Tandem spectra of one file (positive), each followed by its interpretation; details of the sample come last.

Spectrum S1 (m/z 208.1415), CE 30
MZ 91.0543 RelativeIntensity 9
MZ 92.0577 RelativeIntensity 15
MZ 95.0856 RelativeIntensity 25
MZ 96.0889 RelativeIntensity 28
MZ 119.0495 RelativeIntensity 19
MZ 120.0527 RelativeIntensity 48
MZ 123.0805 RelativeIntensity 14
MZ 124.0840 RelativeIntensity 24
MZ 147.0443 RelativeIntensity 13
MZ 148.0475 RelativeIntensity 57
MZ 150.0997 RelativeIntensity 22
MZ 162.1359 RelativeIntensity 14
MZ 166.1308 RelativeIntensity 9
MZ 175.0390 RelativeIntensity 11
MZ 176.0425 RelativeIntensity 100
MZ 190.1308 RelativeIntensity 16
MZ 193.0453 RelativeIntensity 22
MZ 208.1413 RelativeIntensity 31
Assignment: Composition C13H19O2+; not identified further. The selected precursor is its M+1 isotope peak. tR 188 s.

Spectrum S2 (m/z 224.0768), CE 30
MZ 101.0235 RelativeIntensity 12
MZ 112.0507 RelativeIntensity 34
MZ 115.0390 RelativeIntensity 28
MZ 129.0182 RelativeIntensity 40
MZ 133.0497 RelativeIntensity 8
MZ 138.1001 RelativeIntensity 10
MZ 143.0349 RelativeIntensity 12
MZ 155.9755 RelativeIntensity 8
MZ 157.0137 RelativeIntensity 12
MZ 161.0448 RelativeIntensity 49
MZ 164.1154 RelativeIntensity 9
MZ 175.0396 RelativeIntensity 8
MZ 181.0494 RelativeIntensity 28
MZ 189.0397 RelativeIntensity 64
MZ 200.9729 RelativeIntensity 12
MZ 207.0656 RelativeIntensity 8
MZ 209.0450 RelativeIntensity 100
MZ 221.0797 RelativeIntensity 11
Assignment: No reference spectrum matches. No formula scored well. Neutral losses: H2O + NH3 to 189.0397. Low-mass fragments fit 161.0448 C6H9O5+, 133.0497 C5H9O4+, 115.0390 C5H7O3+, 112.0507 C4H6N3O+, 101.0235 C4H5O3+. tR 179 s.

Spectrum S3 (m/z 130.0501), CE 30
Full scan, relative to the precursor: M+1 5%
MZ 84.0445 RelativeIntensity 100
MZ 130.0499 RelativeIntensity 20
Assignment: C5H8NO3+; most likely C5H7NO3 as [M+H]+. No structure assigned. (p = 0.71). tR 190 s.
Annotated peaks: 84.0445: C4H6NO+ | 130.0499: C5H8NO3+ (precursor)
Structure candidates for C5H7NO3 [M+H]+, most likely first: Pyroglutamic acid, O=C1CCC(C(=O)O)N1 (30%) | 2-methylidene-1,3-oxazolidine-4-carboxylic acid, C=C1NC(C(=O)O)CO1 (4%) | other (66%)

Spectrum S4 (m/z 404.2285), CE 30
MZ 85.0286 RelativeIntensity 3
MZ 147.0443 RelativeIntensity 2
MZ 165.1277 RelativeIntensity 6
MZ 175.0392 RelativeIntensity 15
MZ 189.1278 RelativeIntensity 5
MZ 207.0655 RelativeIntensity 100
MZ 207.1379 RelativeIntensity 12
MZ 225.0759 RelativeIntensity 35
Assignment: C19H34NO8+; most likely C19H30O8 as [M+NH4]+. No structure assigned. (p = 0.90) The spectrum may be mixed. tR 190 s.
Annotated peaks: 165.1277: C11H17O+ | 175.0392: C10H7O3+ | 189.1278: C13H17O+ | 207.0655: C11H11O4+ | 207.1379: C13H19O2+

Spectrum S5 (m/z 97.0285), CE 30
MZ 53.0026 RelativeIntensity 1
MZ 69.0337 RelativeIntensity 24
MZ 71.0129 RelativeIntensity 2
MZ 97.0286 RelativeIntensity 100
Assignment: C5H5O2+; most likely C5H4O2 as [M+H]+. No structure assigned. (p = 0.86). tR 190 s.
Annotated peaks: 53.0026: C3HO+ | 69.0337: C4H5O+ | 71.0129: C3H3O2+ | 97.0286: C5H5O2+ (precursor)
Structure candidates for C5H4O2 [M+H]+, most likely first: 4-Pyrone, O=c1ccocc1 (7%) | 2,5-dioxabicyclo[4.1.0]hepta-1(6),3-diene, C1=COC2=C(C2)O1 (5%) | other (88%)

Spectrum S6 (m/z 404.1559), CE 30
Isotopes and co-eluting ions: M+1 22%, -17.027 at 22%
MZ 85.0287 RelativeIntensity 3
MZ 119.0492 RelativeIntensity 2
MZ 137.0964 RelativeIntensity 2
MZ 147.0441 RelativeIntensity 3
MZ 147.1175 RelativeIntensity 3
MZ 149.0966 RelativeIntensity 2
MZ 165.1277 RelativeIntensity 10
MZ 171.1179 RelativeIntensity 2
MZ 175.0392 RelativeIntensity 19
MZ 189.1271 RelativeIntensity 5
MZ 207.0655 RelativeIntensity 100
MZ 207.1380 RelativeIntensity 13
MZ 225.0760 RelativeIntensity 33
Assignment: Tentatively Sinapic acid O-glucoside, COc1cc(C=CC(=O)O)cc(OC)c1OC1OC(CO)C(O)C(O)C1O or a related isomer (C17H22O10, [M+NH4]+). Likely class: Organooxygen compounds. (p = 0.52). tR 187 s.
Annotated peaks: 165.1277: C11H17O+ | 175.0392: C10H7O3+ | 189.1271: C13H17O+ | 207.0655: C11H11O4+ | 207.1380: C13H19O2+ | 225.0760: C11H13O5+
Structure candidates for C17H22O10 [M+NH4]+, most likely first: Sinapic acid O-glucoside, COc1cc(C=CC(=O)O)cc(OC)c1OC1OC(CO)C(O)C(O)C1O (37%) | Sinapoylhexoside, COc1cc(C=CC(=O)OC2OC(CO)C(O)C(O)C2O)cc(OC)c1O (37%) | other (26%)

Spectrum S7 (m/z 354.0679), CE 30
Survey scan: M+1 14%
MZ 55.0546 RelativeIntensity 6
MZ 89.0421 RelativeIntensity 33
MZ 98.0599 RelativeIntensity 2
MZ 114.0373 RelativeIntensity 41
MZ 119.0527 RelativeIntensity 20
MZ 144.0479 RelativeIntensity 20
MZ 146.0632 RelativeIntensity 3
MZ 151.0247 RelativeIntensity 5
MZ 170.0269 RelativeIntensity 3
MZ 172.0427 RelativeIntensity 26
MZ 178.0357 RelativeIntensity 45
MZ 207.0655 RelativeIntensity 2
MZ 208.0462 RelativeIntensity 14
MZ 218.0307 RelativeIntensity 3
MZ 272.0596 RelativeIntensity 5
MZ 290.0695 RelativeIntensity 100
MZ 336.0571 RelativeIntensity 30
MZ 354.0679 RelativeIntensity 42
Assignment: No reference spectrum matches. Formula candidates: C12H20NO7S2+, score 0.25. Neutral losses: H2O to 336.0571, C6H8O6 to 178.0357. Low-mass fragments fit 55.0546 C4H7+. tR 180 s.

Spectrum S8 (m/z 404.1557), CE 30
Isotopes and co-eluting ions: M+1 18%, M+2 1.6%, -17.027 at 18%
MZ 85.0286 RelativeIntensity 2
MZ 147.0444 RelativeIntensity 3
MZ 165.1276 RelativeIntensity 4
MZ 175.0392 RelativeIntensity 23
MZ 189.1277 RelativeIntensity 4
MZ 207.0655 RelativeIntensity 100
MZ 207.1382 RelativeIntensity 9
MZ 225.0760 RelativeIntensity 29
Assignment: Tentatively Sinapic acid O-glucoside, COc1cc(C=CC(=O)O)cc(OC)c1OC1OC(CO)C(O)C(O)C1O or a related isomer (C17H22O10, [M+NH4]+). (p = 0.52). tR 190 s.
Annotated peaks: 165.1276: C11H17O+ | 175.0392: C10H7O3+ | 207.0655: C11H11O4+ | 207.1382: C13H19O2+ | 225.0760: C11H13O5+
Structure candidates for C17H22O10 [M+NH4]+, most likely first: Sinapic acid O-glucoside, COc1cc(C=CC(=O)O)cc(OC)c1OC1OC(CO)C(O)C(O)C1O (38%) | Sinapoylhexoside, COc1cc(C=CC(=O)OC2OC(CO)C(O)C(O)C2O)cc(OC)c1O (38%) | other (24%)

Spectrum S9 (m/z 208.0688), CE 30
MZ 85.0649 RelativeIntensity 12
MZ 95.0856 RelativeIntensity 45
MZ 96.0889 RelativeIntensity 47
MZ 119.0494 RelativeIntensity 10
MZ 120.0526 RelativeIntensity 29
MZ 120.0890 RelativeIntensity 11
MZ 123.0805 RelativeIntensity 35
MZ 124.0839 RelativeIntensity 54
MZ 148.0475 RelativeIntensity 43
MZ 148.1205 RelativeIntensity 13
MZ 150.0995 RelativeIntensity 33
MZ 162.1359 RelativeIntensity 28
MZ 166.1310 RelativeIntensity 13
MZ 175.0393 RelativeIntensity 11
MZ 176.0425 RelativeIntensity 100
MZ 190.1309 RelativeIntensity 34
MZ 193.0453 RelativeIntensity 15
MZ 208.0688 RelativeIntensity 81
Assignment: Composition C11H11O4+; not identified further. The selected precursor is its M+1 isotope peak. The spectrum may be mixed. tR 182 s.

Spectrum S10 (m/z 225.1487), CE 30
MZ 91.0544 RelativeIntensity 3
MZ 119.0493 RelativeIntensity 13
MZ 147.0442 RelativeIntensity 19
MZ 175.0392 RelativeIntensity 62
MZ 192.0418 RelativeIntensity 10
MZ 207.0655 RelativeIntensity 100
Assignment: Composition C13H21O3+; not identified further. A better scan would help confirm this. Some main peaks are unassigned, so the spectrum may be mixed. The spectrum may be mixed. tR 189 s.

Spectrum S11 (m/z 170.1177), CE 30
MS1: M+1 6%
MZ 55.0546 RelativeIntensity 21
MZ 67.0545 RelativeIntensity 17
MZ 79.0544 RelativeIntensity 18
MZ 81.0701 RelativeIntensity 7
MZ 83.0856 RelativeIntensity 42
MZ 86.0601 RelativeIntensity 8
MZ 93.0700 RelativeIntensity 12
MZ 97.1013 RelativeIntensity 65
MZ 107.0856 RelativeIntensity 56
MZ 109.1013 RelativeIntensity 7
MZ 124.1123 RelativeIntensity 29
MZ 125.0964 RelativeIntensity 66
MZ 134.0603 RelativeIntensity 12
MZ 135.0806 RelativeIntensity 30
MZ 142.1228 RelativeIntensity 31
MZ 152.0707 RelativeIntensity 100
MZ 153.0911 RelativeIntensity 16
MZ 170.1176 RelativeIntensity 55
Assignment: Composition C9H16NO2+; not identified further. (p = 1.00). tR 191 s.
Annotated peaks: 55.0546: C4H7+ | 67.0545: C5H7+ | 79.0544: C6H7+ | 81.0701: C6H9+ | 83.0856: C6H11+ | 86.0601: C4H8NO+ | 93.0700: C7H9+ | 97.1013: C7H13+ | 107.0856: C8H11+ | 109.1013: C8H13+ | 124.1123: C8H14N+ | 125.0964: C8H13O+ | 135.0806: C9H11O+ | 142.1228: C8H16NO+ | 153.0911: C9H13O2+ | 170.1176: C9H16NO2+ (precursor)

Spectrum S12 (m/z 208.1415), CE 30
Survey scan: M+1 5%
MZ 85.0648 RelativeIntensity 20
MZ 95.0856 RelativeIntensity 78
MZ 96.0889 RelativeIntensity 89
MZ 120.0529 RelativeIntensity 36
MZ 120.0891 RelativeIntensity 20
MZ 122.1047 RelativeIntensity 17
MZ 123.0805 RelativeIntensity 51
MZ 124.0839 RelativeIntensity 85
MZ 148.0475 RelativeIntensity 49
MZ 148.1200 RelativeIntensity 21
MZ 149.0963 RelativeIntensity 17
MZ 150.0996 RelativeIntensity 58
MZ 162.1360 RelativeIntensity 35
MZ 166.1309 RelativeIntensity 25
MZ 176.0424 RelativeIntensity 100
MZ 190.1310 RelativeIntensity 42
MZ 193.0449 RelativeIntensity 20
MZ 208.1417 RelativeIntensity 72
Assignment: Composition C13H19O2+; not identified further. The selected precursor is its M+1 isotope peak. tR 180 s.

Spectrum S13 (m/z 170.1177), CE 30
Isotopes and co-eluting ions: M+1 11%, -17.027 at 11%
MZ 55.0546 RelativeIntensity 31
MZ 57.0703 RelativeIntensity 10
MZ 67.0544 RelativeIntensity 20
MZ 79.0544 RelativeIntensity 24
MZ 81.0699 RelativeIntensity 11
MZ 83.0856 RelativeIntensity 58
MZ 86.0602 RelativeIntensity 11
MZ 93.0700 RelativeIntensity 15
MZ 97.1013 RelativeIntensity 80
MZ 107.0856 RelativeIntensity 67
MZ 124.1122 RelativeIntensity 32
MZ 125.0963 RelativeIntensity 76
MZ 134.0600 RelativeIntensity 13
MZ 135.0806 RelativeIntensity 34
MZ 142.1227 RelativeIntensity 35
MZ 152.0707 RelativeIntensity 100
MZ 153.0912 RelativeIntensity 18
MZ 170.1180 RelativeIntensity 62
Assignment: Composition C9H16NO2+; not identified further. (p = 1.00). tR 180 s.
Annotated peaks: 55.0546: C4H7+ | 57.0703: C4H9+ | 67.0544: C5H7+ | 79.0544: C6H7+ | 81.0699: C6H9+ | 83.0856: C6H11+ | 86.0602: C4H8NO+ | 93.0700: C7H9+ | 97.1013: C7H13+ | 107.0856: C8H11+ | 124.1122: C8H14N+ | 125.0963: C8H13O+ | 135.0806: C9H11O+ | 142.1227: C8H16NO+ | 153.0912: C9H13O2+ | 170.1180: C9H16NO2+ (precursor)

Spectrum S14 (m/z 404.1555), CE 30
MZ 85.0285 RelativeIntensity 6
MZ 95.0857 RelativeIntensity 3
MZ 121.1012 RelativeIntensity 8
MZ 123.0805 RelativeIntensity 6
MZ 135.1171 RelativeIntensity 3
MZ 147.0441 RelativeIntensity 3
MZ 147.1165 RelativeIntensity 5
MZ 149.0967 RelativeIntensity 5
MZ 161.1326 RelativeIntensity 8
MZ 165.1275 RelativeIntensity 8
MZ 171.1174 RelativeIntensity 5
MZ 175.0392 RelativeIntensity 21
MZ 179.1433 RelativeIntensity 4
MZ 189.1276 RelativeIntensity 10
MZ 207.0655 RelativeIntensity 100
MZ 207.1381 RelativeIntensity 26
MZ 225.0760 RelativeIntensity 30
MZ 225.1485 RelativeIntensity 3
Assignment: [M+NH4]+ of C17H22O10; probably Sinapoylhexoside, COc1cc(C=CC(=O)OC2OC(CO)C(O)C(O)C2O)cc(OC)c1O or a near isomer. Likely class: Cinnamic acids and derivatives. (p = 0.80) The spectrum may be mixed. tR 183 s.
Annotated peaks: 85.0285: C4H5O2+ | 121.1012: C9H13+ | 123.0805: C8H11O+ | 147.1165: C11H15+ | 149.0967: C10H13O+ | 161.1326: C12H17+ | 165.1275: C11H17O+ | 171.1174: C13H15+ | 175.0392: C10H7O3+ | 189.1276: C13H17O+ | 207.0655: C11H11O4+ | 207.1381: C13H19O2+ | 225.0760: C11H13O5+
Structure candidates for C17H22O10 [M+NH4]+, most likely first: Sinapoylhexoside, COc1cc(C=CC(=O)OC2OC(CO)C(O)C(O)C2O)cc(OC)c1O (24%) | COc1cc(C=CC(=O)OC2C(O)C(O)OC(CO)C2O)cc(OC)c1O (6%) | COc1cc(C=CC(=O)OCC2OC(O)C(O)C(O)C2O)cc(OC)c1O (4%) | COc1cc(C=CC(=O)OC2C(CO)OC(O)C(O)C2O)cc(OC)c1O (4%) | Sinapic acid O-glucoside, COc1cc(C=CC(=O)O)cc(OC)c1OC1OC(CO)C(O)C(O)C1O (4%) | other (58%)

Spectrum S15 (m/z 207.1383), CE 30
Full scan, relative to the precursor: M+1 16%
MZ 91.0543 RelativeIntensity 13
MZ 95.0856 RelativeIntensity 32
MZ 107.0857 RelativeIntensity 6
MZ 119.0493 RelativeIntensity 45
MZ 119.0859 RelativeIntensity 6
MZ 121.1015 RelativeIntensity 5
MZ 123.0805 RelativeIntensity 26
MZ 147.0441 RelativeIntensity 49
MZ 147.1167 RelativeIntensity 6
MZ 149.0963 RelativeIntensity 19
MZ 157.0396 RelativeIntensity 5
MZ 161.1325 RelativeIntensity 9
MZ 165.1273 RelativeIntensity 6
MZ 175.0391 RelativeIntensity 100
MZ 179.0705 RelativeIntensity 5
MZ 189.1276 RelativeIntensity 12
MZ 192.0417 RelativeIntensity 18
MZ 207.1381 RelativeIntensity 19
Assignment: Composition C13H19O2+; not identified further. May be an in-source fragment. tR 188 s.

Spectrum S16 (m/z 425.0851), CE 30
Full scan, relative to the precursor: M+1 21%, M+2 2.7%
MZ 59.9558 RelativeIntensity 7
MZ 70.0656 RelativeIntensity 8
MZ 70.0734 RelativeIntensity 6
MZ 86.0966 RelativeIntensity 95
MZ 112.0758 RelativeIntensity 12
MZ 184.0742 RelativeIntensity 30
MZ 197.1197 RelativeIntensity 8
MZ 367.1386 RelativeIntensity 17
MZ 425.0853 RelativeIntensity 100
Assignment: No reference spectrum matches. No formula scored well. Low-mass fragments fit 112.0758 C6H10NO+, 86.0966 C5H12N+, 70.0656 C4H8N+. tR 189 s.

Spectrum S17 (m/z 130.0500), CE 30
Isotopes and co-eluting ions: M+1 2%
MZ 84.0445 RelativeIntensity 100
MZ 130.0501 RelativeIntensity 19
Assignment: C5H8NO3+; most likely C5H7NO3 as [M+H]+. No structure assigned. (p = 0.78). tR 183 s.
Annotated peaks: 84.0445: C4H6NO+ | 130.0501: C5H8NO3+ (precursor)
Structure candidates for C5H7NO3 [M+H]+, most likely first: Pyroglutamic acid, O=C1CCC(C(=O)O)N1 (15%) | (3-methyl-4-oxoazetidin-2-yl) formate, CC1C(=O)NC1OC=O (5%) | other (80%)

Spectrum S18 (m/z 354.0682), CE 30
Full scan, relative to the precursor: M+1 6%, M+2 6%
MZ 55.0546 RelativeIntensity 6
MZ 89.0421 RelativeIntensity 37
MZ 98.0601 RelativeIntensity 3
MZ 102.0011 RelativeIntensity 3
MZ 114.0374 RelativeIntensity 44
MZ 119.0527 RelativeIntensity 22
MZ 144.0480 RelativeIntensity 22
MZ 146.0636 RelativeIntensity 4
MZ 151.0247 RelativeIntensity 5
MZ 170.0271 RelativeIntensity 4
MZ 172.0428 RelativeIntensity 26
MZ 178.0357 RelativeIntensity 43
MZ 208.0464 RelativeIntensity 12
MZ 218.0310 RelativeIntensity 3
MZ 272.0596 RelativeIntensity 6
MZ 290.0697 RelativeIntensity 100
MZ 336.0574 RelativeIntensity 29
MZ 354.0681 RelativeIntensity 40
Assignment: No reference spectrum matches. Formula candidates: C12H20NO7S2+, score 0.33. Neutral losses: H2O to 336.0574, C6H8O6 to 178.0357. Low-mass fragments fit 55.0546 C4H7+. tR 188 s.

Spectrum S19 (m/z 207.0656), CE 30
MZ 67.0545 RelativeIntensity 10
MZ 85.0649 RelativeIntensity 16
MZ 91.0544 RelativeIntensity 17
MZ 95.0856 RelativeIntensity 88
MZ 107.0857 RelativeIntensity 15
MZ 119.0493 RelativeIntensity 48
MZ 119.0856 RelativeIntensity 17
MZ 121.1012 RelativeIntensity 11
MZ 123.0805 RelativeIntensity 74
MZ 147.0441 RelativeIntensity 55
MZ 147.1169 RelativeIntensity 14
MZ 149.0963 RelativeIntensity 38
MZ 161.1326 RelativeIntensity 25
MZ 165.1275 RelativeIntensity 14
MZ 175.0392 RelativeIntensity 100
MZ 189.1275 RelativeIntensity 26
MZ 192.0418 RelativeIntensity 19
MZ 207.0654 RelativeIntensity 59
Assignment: [M+H-H2O]+ of C11H12O5; probably Sinapic acid, COc1cc(C=CC(=O)O)cc(OC)c1O or a near isomer. (p = 0.89) The spectrum may be mixed. tR 181 s.
Annotated peaks: 67.0545: C5H7+ | 91.0544: C7H7+ | 107.0857: C8H11+ | 119.0493: C8H7O+ | 119.0856: C9H11+ | 123.0805: C8H11O+ | 147.0441: C9H7O2+ | 175.0392: C10H7O3+ | 192.0418: C10H8O4+• | 207.0654: C11H11O4+ (precursor)
Structure candidates for C11H12O5 [M+H-H2O]+, most likely first: Sinapic acid, COc1cc(C=CC(=O)O)cc(OC)c1O (40%) | other (60%)

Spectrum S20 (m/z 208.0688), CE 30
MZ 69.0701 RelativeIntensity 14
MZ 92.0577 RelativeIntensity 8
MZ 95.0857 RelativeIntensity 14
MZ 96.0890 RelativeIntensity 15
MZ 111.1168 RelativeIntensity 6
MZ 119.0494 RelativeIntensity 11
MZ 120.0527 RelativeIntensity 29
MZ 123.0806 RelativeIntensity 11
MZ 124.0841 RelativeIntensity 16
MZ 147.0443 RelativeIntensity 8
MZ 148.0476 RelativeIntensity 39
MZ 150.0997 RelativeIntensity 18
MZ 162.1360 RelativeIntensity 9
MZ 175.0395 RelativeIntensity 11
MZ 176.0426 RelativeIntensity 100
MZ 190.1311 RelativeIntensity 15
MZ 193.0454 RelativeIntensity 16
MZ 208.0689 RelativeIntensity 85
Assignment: Composition C11H11O4+; not identified further. The selected precursor is its M+1 isotope peak. The spectrum may be mixed. tR 190 s.

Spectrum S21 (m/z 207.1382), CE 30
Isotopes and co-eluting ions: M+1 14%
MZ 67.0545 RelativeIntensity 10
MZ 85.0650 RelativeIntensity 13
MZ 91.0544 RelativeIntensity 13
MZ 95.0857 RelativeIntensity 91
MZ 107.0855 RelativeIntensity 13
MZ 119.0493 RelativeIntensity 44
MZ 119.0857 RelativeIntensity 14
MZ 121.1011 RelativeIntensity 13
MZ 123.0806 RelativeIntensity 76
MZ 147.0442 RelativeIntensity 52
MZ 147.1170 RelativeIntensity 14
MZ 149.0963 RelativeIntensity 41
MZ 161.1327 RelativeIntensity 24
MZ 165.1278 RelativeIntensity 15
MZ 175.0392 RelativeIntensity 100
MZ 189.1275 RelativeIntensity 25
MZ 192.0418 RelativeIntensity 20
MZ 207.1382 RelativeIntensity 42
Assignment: Composition C13H19O2+; not identified further. (p = 1.00). tR 181 s.
Annotated peaks: 67.0545: C5H7+ | 85.0650: C5H9O+ | 91.0544: C7H7+ | 95.0857: C7H11+ | 107.0855: C8H11+ | 119.0493: C8H7O+ | 119.0857: C9H11+ | 121.1011: C9H13+ | 123.0806: C8H11O+ | 147.1170: C11H15+ | 149.0963: C10H13O+ | 161.1327: C12H17+ | 165.1278: C11H17O+ | 189.1275: C13H17O+ | 207.1382: C13H19O2+ (precursor)

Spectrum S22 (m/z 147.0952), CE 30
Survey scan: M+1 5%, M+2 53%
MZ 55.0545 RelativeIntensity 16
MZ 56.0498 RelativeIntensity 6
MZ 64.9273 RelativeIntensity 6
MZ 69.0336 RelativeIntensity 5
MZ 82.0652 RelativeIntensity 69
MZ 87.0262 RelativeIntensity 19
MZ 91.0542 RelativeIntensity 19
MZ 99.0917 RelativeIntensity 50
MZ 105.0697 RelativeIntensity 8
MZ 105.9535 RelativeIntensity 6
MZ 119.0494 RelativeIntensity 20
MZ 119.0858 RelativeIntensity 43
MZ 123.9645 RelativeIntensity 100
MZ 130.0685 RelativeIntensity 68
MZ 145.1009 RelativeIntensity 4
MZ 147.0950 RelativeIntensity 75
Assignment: C6H15N2S+; most likely C6H14N2S as [M+H]+. No structure assigned. (p = 0.83). tR 181 s.
Annotated peaks: 55.0545: C4H7+ | 56.0498: C3H6N+ | 82.0652: C5H8N+ | 87.0262: C4H7S+ | 99.0917: C5H11N2+ | 130.0685: C6H12NS+ | 147.0950: C6H15N2S+ (precursor)
Structure candidates for C6H14N2S [M+H]+, most likely first: 5-methylsulfanylpentanimidamide, CSCCCCC(=N)N (16%) | 4-methylsulfanylpiperidin-1-amine, CSC1CCN(N)CC1 (4%) | other (80%)

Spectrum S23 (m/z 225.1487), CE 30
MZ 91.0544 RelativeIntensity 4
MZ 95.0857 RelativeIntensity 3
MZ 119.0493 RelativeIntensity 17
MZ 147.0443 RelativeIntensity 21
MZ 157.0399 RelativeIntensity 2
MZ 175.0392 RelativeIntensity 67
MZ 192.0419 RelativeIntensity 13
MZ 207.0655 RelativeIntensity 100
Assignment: Composition C13H21O3+; not identified further. This ion alone may not settle the call. Some main peaks are unassigned, so the spectrum may be mixed. The spectrum may be mixed. tR 181 s.

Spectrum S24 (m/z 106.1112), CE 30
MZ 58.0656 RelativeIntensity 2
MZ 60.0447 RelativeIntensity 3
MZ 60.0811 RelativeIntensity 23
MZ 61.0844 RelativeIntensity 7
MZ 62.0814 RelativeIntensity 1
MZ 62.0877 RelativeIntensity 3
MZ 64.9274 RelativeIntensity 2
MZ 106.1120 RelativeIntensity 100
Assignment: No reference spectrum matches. No formula scored well. Low-mass fragments fit 60.0811 C3H10N+. tR 187 s.

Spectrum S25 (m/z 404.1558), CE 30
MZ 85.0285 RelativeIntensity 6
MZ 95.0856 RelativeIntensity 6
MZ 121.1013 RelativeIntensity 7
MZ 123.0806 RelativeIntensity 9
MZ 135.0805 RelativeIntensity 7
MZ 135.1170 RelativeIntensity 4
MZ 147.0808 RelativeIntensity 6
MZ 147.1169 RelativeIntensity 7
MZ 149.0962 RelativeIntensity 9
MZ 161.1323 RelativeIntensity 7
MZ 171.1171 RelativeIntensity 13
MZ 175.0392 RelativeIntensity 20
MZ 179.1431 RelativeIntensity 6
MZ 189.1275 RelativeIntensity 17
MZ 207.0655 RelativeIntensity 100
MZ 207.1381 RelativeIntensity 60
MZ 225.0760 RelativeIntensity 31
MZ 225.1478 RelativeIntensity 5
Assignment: Tentatively Sinapic acid O-glucoside, COc1cc(C=CC(=O)O)cc(OC)c1OC1OC(CO)C(O)C(O)C1O or a related isomer (C17H22O10, [M+NH4]+). (p = 0.52) The spectrum may be mixed. tR 179 s.
Annotated peaks: 85.0285: C4H5O2+ | 95.0856: C7H11+ | 121.1013: C9H13+ | 123.0806: C8H11O+ | 135.0805: C9H11O+ | 135.1170: C10H15+ | 147.0808: C10H11O+ | 147.1169: C11H15+ | 149.0962: C10H13O+ | 161.1323: C12H17+ | 171.1171: C13H15+ | 175.0392: C10H7O3+ | 179.1431: C12H19O+ | 189.1275: C13H17O+ | 207.0655: C11H11O4+ | 207.1381: C13H19O2+ | 225.0760: C11H13O5+
Structure candidates for C17H22O10 [M+NH4]+, most likely first: Sinapic acid O-glucoside, COc1cc(C=CC(=O)O)cc(OC)c1OC1OC(CO)C(O)C(O)C1O (38%) | Sinapoylhexoside, COc1cc(C=CC(=O)OC2OC(CO)C(O)C(O)C2O)cc(OC)c1O (17%) | other (45%)

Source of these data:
Organism or sample type: Arabidopsis thaliana
Mass spectrometer: Thermo Q Exactive HF hybrid Orbitrap
Sample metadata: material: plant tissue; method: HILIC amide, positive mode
Data set: Arabidopsis Nit1 knockout metabolomics
Repository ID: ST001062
